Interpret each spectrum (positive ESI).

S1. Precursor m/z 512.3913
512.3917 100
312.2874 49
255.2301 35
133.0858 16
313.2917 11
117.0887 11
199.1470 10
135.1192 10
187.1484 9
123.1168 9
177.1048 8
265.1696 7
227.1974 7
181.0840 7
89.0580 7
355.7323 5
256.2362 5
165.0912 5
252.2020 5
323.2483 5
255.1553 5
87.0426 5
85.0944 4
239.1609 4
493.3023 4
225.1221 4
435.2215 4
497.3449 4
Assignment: Ion formula probably C29H54NO6+. A better scan would help confirm this. RT 6.2 min.
Assigned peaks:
87.0426 C4H7O2+
123.1168 C9H15+
165.0912 C10H13O2+
187.1484 C14H19+
199.1470 C15H19+
255.2301 C16H31O2+
312.2874 C19H38NO2+
512.3917 precursor

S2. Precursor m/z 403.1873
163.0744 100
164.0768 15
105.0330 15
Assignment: Ion formula probably C21H27N2O6+. RT 6.2 min.
Assigned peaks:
105.0330 C7H5O+
163.0744 C10H11O2+

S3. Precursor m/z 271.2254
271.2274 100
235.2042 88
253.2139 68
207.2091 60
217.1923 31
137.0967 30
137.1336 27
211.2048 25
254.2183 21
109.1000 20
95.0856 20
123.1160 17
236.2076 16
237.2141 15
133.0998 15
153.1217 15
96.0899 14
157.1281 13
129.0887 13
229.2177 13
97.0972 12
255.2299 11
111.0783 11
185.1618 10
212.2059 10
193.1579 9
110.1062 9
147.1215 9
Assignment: C16H31O3+; most likely C16H30O3 as [M+H]+. No structure assigned. RT 6.2 min.
Assigned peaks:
95.0856 C7H11+
109.1000 C8H13+
123.1160 C9H15+
133.0998 C10H13+
137.0967 C9H13O+
193.1579 C13H21O+ loss of C3H10O2
207.2091 C15H27+ loss of CH2O2 + H2O
211.2048 C14H27O+ loss of C2H4O2
229.2177 C14H29O2+ loss of C2H2O
235.2042 C16H27O+ loss of 2 H2O
253.2139 C16H29O2+ loss of H2O
271.2274 precursor

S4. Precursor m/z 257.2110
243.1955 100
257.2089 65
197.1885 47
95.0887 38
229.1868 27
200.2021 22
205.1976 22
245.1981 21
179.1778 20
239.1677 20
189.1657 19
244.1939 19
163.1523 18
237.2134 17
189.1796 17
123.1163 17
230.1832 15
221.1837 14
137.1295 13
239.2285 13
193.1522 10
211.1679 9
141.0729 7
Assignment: Ion formula probably C15H29O3+. RT 6.3 min.

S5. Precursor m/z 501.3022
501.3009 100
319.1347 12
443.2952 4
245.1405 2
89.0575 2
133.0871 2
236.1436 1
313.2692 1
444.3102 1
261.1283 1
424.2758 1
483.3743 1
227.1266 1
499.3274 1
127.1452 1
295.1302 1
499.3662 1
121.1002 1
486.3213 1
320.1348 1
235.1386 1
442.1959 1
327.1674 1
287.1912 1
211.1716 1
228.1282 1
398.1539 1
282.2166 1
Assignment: [M+Na]+ of C24H46O9; a weak lead is CCCCCCCCCCCC(=O)OCCOCCOCCOCCOCCOCC(=O)O or something close to it. A better scan would help confirm this. RT 6.4 min.
Possible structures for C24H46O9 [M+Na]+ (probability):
69% CCCCCCCCCCCC(=O)OCCOCCOCCOCCOCCOCC(=O)O
31% none of these
Assigned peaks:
121.1002 C9H13+
319.1347 C12H24NaO8+
443.2952 C22H44NaO7+ loss of C2H2O2
501.3009 precursor

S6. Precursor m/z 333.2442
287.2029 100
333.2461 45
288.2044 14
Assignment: C18H37O3S+; most likely C18H36O3S as [M+H]+. No structure assigned. RT 6.2 min.
Assigned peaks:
287.2029 C16H31O2S+ loss of C2H6O
333.2461 precursor

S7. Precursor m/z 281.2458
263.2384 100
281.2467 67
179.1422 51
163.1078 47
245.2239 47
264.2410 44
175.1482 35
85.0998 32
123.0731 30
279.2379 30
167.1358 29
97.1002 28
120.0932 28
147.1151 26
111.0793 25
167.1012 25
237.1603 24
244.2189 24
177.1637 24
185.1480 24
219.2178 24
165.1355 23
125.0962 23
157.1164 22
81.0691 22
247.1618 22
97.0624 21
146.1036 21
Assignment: Ion formula probably C18H33O2+. RT 6.3 min.

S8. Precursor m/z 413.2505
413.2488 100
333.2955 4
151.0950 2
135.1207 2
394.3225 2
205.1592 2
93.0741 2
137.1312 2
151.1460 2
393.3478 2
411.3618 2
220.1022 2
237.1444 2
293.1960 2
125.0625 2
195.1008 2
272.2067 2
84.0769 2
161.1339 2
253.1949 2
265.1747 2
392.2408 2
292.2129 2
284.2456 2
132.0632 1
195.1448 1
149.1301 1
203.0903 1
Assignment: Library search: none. No confident formula. Losses from the precursor: SO3 to 333.2955. RT 6.4 min.

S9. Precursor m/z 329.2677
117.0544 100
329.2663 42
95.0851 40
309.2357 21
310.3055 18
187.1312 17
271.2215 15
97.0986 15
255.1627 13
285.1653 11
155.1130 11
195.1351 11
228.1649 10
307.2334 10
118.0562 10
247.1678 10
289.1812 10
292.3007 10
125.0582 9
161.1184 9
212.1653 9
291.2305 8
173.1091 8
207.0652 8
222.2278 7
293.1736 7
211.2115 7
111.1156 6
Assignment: C19H37O4+; most likely C19H36O4 as [M+H]+. No structure assigned. RT 6.2 min.
Assigned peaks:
95.0851 C7H11+
111.1156 C8H15+
117.0544 C5H9O3+
125.0582 C7H9O2+
187.1312 C10H19O3+
329.2663 precursor

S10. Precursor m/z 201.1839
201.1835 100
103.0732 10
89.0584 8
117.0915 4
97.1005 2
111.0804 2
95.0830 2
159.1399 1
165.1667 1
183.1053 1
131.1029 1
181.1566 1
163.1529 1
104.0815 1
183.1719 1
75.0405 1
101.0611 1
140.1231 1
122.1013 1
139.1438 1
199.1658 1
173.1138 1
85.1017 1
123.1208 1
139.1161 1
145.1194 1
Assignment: The ion is C12H25O2+. A better scan would help confirm this. RT 6.3 min.

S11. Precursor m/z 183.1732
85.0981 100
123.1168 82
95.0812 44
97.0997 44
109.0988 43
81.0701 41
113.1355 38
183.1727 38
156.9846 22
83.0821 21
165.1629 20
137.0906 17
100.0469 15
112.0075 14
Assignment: The ion is C12H23O+. A better scan would help confirm this. Much of the strong signal is not assigned to this ion. RT 6.3 min.

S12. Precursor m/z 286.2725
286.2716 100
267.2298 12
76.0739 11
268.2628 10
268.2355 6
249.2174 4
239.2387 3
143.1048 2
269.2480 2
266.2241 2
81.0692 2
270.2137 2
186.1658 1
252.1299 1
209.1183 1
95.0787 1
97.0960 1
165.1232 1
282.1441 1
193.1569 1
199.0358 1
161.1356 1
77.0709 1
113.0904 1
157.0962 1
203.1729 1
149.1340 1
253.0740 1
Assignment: Ion formula probably C17H36NO2+. RT 6.3 min.

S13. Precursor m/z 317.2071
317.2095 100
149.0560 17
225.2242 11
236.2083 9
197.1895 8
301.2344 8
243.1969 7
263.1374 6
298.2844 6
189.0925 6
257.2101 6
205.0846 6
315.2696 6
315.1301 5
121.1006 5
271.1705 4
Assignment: Ion formula probably C18H30NaO3+. A better scan would help confirm this. RT 6.2 min.

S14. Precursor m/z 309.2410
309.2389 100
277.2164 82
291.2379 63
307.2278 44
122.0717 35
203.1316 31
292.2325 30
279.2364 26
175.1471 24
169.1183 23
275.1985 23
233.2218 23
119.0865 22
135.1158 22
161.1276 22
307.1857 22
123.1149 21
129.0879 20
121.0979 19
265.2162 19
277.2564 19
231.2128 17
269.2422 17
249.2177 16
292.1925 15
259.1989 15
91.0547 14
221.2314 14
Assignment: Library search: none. No confident formula. Losses from the precursor: CH4O to 277.2164. Small ions: 119.0865 C9H11+, 91.0547 C7H7+. RT 6.2 min.

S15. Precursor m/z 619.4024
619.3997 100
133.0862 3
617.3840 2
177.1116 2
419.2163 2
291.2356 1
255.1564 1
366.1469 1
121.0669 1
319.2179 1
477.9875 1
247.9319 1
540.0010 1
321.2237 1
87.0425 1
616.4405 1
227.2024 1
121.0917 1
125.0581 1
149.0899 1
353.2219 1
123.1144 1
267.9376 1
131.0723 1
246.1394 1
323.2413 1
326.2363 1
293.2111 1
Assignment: Ion formula probably C30H60NaO11+. Another ion of the same compound would help confirm this. RT 6.3 min.

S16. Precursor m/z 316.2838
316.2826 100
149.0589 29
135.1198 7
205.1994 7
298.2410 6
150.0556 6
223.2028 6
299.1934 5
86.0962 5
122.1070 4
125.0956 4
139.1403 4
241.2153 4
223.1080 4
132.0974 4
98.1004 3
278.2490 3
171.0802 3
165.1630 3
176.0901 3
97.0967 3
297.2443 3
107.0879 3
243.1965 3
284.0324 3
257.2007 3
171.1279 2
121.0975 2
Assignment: Ion formula probably C18H38NO3+. RT 6.3 min.

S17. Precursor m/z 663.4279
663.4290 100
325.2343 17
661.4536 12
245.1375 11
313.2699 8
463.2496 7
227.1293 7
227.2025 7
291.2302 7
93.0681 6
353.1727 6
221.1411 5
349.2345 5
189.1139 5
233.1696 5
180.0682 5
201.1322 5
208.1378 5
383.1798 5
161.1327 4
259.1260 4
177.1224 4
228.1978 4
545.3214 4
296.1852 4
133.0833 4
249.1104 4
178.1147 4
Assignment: The ion is C32H64NaO12+. Another ion of the same compound would help confirm this. RT 6.4 min.

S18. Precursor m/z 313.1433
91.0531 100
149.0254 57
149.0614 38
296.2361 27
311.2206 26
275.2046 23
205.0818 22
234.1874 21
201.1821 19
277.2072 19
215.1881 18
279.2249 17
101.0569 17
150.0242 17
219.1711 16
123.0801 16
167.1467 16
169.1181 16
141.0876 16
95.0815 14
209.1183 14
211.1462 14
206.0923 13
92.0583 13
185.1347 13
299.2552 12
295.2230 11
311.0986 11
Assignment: [M+H]+ of C19H20O4; a weak lead is Benzyl butyl phthalate, CCCCOC(=O)c1ccccc1C(=O)OCc1ccccc1 or something close to it. Much of the strong signal is not assigned to this ion. RT 6.3 min.

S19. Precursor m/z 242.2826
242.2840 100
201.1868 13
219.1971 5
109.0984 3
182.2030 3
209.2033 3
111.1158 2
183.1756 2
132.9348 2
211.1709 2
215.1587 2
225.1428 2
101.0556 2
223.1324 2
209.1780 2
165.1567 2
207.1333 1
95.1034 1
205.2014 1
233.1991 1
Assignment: Ion formula probably C16H36N+. A better scan would help confirm this. RT 6.2 min.

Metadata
Organism: Homo sapiens
Mass spectrometer: maXis
Preparation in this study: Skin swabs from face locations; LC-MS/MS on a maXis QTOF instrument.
Time: day 1, 4 hours after first use
Treatment: Colgate facial cleanser
Material: facial skin swab
Title: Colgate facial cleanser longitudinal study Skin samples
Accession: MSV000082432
